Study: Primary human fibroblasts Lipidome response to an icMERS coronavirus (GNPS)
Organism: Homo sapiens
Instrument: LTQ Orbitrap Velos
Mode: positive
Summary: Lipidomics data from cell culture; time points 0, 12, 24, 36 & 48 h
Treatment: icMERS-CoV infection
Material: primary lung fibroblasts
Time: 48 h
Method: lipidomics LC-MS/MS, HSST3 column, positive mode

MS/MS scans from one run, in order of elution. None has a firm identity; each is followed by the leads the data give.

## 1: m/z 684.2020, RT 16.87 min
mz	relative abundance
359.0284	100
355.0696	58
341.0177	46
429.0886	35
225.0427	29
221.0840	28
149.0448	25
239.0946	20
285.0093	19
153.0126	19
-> Reads as siloxane background ion. Estimated probability 0.95.

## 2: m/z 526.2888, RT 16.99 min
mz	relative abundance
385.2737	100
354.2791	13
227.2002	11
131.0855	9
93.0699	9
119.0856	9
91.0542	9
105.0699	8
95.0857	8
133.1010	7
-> Likely formula C27H44NO7P ([M+H]+, ion C27H45NO7P+). A better scan would help confirm this. Estimated probability 0.76.
Peak formulas, by exact mass: 385.2737 C25H37O3+; 227.2002 C14H27O2+; 133.1010 C10H13+; 131.0855 C10H11+; 119.0856 C9H11+; 105.0699 C8H9+; 95.0857 C7H11+; 93.0699 C7H9+; 91.0542 C7H7+

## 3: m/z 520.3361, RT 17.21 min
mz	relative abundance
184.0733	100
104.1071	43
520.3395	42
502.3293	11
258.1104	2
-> A weak lead: LPC 18:2, C26H50NO7P, [M+H]+. Estimated probability 0.66.
Peak formulas, by exact mass: 520.3395 precursor; 502.3293 C26H49NO6P+ (H2O lost); 184.0733 C5H15NO4P+; 104.1071 C5H14NO+
